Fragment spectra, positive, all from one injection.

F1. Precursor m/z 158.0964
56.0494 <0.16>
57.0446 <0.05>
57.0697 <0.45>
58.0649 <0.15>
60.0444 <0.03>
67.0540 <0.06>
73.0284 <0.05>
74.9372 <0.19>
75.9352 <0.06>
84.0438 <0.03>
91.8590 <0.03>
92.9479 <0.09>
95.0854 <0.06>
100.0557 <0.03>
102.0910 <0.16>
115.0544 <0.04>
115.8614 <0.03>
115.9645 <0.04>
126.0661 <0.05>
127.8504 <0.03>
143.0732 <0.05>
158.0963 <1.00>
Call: Best ion formula, uncertain: C11H12N+. Possibly formed in the source. Observed at 15.4 min.

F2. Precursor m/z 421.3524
67.0539 <0.60> C5H7+
69.0698 <0.14> C5H9+
79.0538 <0.16> C6H7+
81.0697 <0.17> C6H9+
83.0856 <0.10> C6H11+
89.0595 <0.53>
91.0539 <0.08> C7H7+
93.0696 <0.23> C7H9+
95.0851 <0.16> C7H11+
97.1009 <0.07> C7H13+
107.0847 <0.10> C8H11+
109.1009 <1.00> C8H13+
111.0800 <0.18> C7H11O+
133.0847 <0.15>
135.0813 <0.08>
137.0960 <0.07> C9H13O+
139.0756 <0.17> C8H11O2+
153.0905 <0.10> C9H13O2+
155.0099 <0.07>
155.1064 <0.92> C9H15O2+
167.1067 <0.09> C10H15O2+
172.1334 <0.44>
173.1175 <0.21> C9H17O3+
181.1227 <0.12> C11H17O2+
195.1382 <0.08> C12H19O2+
235.0815 <0.07>
293.1889 <0.07>
376.2602 <0.70>
Call: Likely formula C23H48O6 ([M+H]+, ion C23H49O6+). Estimated probability 0.77. Observed at 15.4 min.
Chance of each structure for C23H48O6 [M+H]+: 2-[2-[2-[2-(2-tridecoxyethoxy)ethoxy]ethoxy]ethoxy]ethanol, CCCCCCCCCCCCCOCCOCCOCCOCCOCCO, p=0.24; something else, p=0.76

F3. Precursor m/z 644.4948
87.0437 <0.11> C4H7O2+
89.0595 <1.00> C4H9O2+
133.0859 <0.54> C6H13O3+
177.1121 <0.05> C8H17O4+
193.0859 <0.02>
551.0914 <0.02>
Call: Likely formula C32H66O11 ([M+NH4]+, ion C32H70NO11+). Class: Organooxygen compounds. Estimated probability 0.88. Observed at 15.6 min.
Chance of each structure for C32H66O11 [M+NH4]+: CCCCCCCCCCCCOCCOCCOCCOCCOCCOCCOCCOCCOCCOCCO, p=0.20; CC(C)CC(C)CC(CC(C)C)OCCOCCOCCOCCOCCOCCOCCOCCOCCOCCO, p=0.06; CCCCCCCCCCC(C)OCCOCCOCCOCCOCCOCCOCCOCCOCCOCCO (in silico), p=0.04; something else, p=0.70

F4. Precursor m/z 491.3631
70.0648 <0.05> C4H8N+
72.0806 <0.16> C4H10N+
79.0542 <0.04> C6H7+
81.0697 <0.14> C6H9+
83.0937 <0.02>
85.8984 <0.02>
91.0541 <0.06> C7H7+
98.0599 <0.32> C5H8NO+
105.0345 <0.02>
105.0696 <0.10> C8H9+
107.0489 <0.24> C7H7O+
119.0492 <0.05> C8H7O+
121.0648 <0.04> C8H9O+
126.0913 <0.03>
133.0647 <1.00> C9H9O+
133.1013 <0.02>
147.1166 <0.08> C11H15+
175.1119 <0.20> C12H15O+
178.0870 <0.08>
199.1118 <0.02>
223.1454 <0.03>
246.1860 <0.20>
270.1856 <0.07> C18H24NO+
293.2280 <0.03>
321.2215 <0.03>
336.7028 <0.02>
392.3018 <0.02>
420.2892 <0.03>
Call: Best ion formula, uncertain: C32H47N2O2+. Estimated probability 0.74. Observed at 15.9 min.

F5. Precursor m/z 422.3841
67.0542 <0.09> C5H7+
71.0856 <0.10> C5H11+
81.0695 <0.06> C6H9+
85.1007 <0.07> C6H13+
87.0438 <0.05> C4H7O2+
89.0595 <1.00>
109.1012 <0.12> C8H13+
110.1046 <0.11>
133.0862 <0.30>
140.0549 <0.05>
155.1070 <0.13> C9H15O2+
156.1099 <0.09>
172.1329 <0.07> C9H18NO2+
173.1361 <0.06>
177.1134 <0.07>
195.1232 <0.14> C8H19O5+
195.2095 <0.05> C14H27+
377.2652 <0.12>
Call: Best ion formula, uncertain: C23H52NO5+. Estimated probability 0.51. Observed at 15.9 min.
Chance of each structure for C23H48O5 [M+NH4]+: 2-[2-[2-(2-pentadecoxyethoxy)ethoxy]ethoxy]ethanol, CCCCCCCCCCCCCCCOCCOCCOCCOCCO, p=0.29; something else, p=0.71

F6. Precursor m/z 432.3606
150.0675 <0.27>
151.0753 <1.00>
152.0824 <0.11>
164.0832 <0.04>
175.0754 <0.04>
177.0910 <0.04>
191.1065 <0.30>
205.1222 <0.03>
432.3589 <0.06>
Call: By mass alone: 151.0753 C9H11O2+. Candidate ion formulas, none certain: C24H51NO3P+ (score 0.27, explains 95%). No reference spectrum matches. Observed at 16.0 min.

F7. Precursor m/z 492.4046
69.0696 <0.13> C5H9+
71.0854 <0.07> C5H11+
81.0698 <0.07> C6H9+
83.0852 <0.10> C6H11+
95.0855 <0.09> C7H11+
97.1010 <0.10> C7H13+
109.1016 <0.06> C8H13+
123.1169 <0.05> C9H15+
151.0756 <0.13> C9H11O2+
165.0547 <0.07> C9H9O3+
167.0706 <1.00> C9H11O3+
177.0920 <0.05>
181.0866 <0.07>
189.0914 <0.07> C12H13O2+
191.0697 <0.04>
191.1075 <0.06>
193.0860 <0.09> C11H13O3+
203.1091 <0.05>
205.0863 <0.14> C12H13O3+
205.1221 <0.04>
207.1021 <0.15> C12H15O3+
217.1242 <0.06>
219.1031 <0.10>
221.1175 <0.06> C13H17O3+
243.7641 <0.04>
307.1109 <0.04>
362.7244 <0.04>
363.1783 <0.05>
Call: Likely formula C30H50O4 ([M+NH4]+, ion C30H54NO4+). Estimated probability 0.77. Observed at 16.0 min.

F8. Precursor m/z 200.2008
55.0541 <0.23> C4H7+
57.0697 <1.00> C4H9+
60.0442 <0.24> C2H6NO+
67.0540 <0.15> C5H7+
69.0696 <0.15> C5H9+
71.0489 <0.08> C4H7O+
71.0852 <0.14> C5H11+
72.0441 <0.08> C3H6NO+
74.0598 <0.38> C3H8NO+
74.0964 <0.15> C4H12N+
75.0995 <0.14>
81.0697 <0.38> C6H9+
83.0858 <0.09> C6H11+
86.0311 <0.06>
88.0755 <1.00> C4H10NO+
92.9301 <0.05>
95.0854 <0.27> C7H11+
101.0810 <0.06>
102.0912 <0.41> C5H12NO+ (loss of C7H14)
116.1068 <0.17> C6H14NO+ (loss of C6H12)
200.2010 <0.24> C12H26NO+ precursor
Call: [M+H]+ of C12H25NO; a weak lead is Dodecanamide, CCCCCCCCCCCC(N)=O or something close to it. Estimated probability 0.51. Observed at 16.3 min.
Chance of each structure for C12H25NO [M+H]+: Dodecanamide, CCCCCCCCCCCC(N)=O, p=0.43; something else, p=0.57

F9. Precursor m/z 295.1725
57.0697 <0.16> C4H9+
67.0539 <0.05> C5H7+
69.0696 <0.21> C5H9+
71.0855 <0.05> C5H11+
73.0100 <0.03>
79.0539 <0.14> C6H7+
81.0694 <0.05> C6H9+
87.0263 <0.06> C4H7S+
94.9069 <0.04>
95.0491 <0.04> C6H7O+
103.0539 <0.07> C8H7+
105.0696 <1.00> C8H9+
106.0775 <0.08>
113.9270 <0.04>
133.0647 <0.72> C9H9O+
134.0726 <0.43> C9H10O+•
135.0803 <0.69> C9H11O+
137.0418 <0.04> C8H9S+
151.0750 <0.25> C9H11O2+
165.0369 <0.57> C9H9OS+
179.0518 <0.10> C10H11OS+
Call: Best ion formula, uncertain: C17H27O2S+. Estimated probability 0.79. Observed at 16.4 min.

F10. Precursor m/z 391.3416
81.0701 <0.05> C6H9+
89.0594 <0.97>
109.1013 <0.07> C8H13+
133.0859 <0.21>
149.0233 <1.00>
161.7956 <0.05>
170.1170 <0.07>
195.1226 <0.08> C8H19O5+
258.0992 <0.06>
Call: Ion formula C22H47O5+; adduct and structure open. Class: Organooxygen compounds. Estimated probability 1.00. Observed at 16.5 min.

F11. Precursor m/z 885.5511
119.0856 <0.06> C9H11+
500.2165 <0.02>
501.2269 <0.05>
503.2418 <0.02>
519.2360 <0.05>
529.2196 <0.03>
530.2300 <0.05>
533.2129 <0.02>
534.2263 <0.02>
546.2253 <0.15> C35H32NO5+
547.2339 <1.00> C33H31N4O4+
557.2092 <0.02>
575.2277 <0.06> C34H31N4O5+
579.2576 <0.04>
606.2473 <0.16> C35H34N4O6+•
607.1413 <0.03>
607.2538 <0.53> C35H35N4O6+
Call: [M+H]+ of C55H72N4O6; a weak lead is Pheophytin-b, C=Cc1c(C)c2cc3nc(c4c5[nH]c(cc6nc(cc1[nH]2)C(C=O)=C6CC)c(C)c5C(=O)C4C(=O)OC)C(CCC(=O)OCC=C(C)CCCC(C)CCCC(C)CCCC(C)C)C3C or something close to it. Class: Tetrapyrroles and derivatives. Estimated probability 0.64. Observed at 16.5 min.
Chance of each structure for C55H72N4O6 [M+H]+: Pheophytin-b, C=Cc1c(C)c2cc3nc(c4c5[nH]c(cc6nc(cc1[nH]2)C(C=O)=C6CC)c(C)c5C(=O)C4C(=O)OC)C(CCC(=O)OCC=C(C)CCCC(C)CCCC(C)CCCC(C)C)C3C, p=0.64; something else, p=0.36

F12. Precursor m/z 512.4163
89.0594 <1.00> C4H9O2+
90.0628 <0.17>
133.0859 <0.53> C6H13O3+
134.0893 <0.15>
177.1123 <0.05> C8H17O4+
209.1176 <0.07> C12H17O3+
332.1012 <0.04>
364.7335 <0.05>
386.2660 <0.05>
449.4250 <0.05>
Call: [M+NH4]+ of C26H54O8; a weak lead is Dodecylheptaglycol, CCCCCCCCCCCCOCCOCCOCCOCCOCCOCCOCCO or something close to it. Estimated probability 0.51. Observed at 16.7 min.
Chance of each structure for C26H54O8 [M+NH4]+: Dodecylheptaglycol, CCCCCCCCCCCCOCCOCCOCCOCCOCCOCCOCCO, p=0.33; something else, p=0.67

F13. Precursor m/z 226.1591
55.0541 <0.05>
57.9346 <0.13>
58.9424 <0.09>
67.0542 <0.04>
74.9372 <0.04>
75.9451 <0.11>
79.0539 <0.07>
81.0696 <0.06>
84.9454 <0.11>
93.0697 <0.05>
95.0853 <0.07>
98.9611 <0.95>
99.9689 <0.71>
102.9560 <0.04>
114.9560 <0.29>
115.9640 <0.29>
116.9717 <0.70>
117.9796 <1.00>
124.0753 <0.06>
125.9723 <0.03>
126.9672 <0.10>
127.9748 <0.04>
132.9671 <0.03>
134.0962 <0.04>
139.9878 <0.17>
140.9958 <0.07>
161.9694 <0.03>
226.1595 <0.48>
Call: Best ion formula, uncertain: C16H20N+. The call may need more than this one scan. Some main peaks are unassigned, so the spectrum may be mixed. Observed at 16.9 min.

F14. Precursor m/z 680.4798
89.0593 <0.11>
133.0852 <0.05>
383.1384 <0.04>
439.2030 <0.24> C26H32O4P+
495.2652 <1.00> C30H40O4P+
495.3487 <0.03>
523.2907 <0.03>
551.3275 <0.33> C34H48O4P+
607.3937 <0.02>
Call: Tentatively Tris(2,4-di-tert-butylphenyl)phosphate, CC(C)(C)c1ccc(OP(=O)(Oc2ccc(C(C)(C)C)cc2C(C)(C)C)Oc2ccc(C(C)(C)C)cc2C(C)(C)C)c(C(C)(C)C)c1 (C42H63O4P, [M+NH4]+). Class: Organic phosphoric acids and derivatives. Estimated probability 0.61. Observed at 17.1 min.
Chance of each structure for C42H63O4P [M+NH4]+: Tris(2,4-di-tert-butylphenyl)phosphate, CC(C)(C)c1ccc(OP(=O)(Oc2ccc(C(C)(C)C)cc2C(C)(C)C)Oc2ccc(C(C)(C)C)cc2C(C)(C)C)c(C(C)(C)C)c1, p=0.61; something else, p=0.39

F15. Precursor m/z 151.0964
53.0386 <0.03>
55.0177 <0.20> C3H3O+ (loss of C3H12O3)
55.0541 <0.38> C4H7+ (loss of C2H8O4)
57.0333 <0.10> C3H5O+ (loss of C3H10O3)
59.0897 <0.03>
61.9471 <0.03>
65.0385 <0.04>
67.0540 <0.22> C5H7+ (loss of CH8O4)
69.0336 <0.03>
69.0698 <0.05> C5H9+ (loss of CH6O4)
70.0647 <0.04>
72.0696 <0.03>
79.0540 <1.00> C6H7+ (loss of H8O4)
81.0334 <0.08> C5H5O+ (loss of CH10O3)
81.0696 <0.47>
83.0491 <0.04>
83.0849 <0.05>
91.0540 <0.34>
93.0697 <0.23>
95.0488 <0.10>
101.8677 <0.03>
105.0696 <0.06>
107.0852 <0.11>
109.0646 <0.12>
111.0805 <0.11>
115.0547 <0.03>
117.0698 <0.04>
Call: Likely formula C6H14O4 ([M+H]+, ion C6H15O4+). Estimated probability 0.75. Observed at 17.1 min.

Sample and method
Sample origin: Piper
Instrument: Orbitrap ID-X
Preparation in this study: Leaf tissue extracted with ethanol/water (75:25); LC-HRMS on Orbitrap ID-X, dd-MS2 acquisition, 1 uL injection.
Material: leaf
Method: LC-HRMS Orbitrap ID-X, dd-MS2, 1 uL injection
Extract: ethanol/water 75:25
Project: Piper Plants LC-HRMS Screening
MassIVE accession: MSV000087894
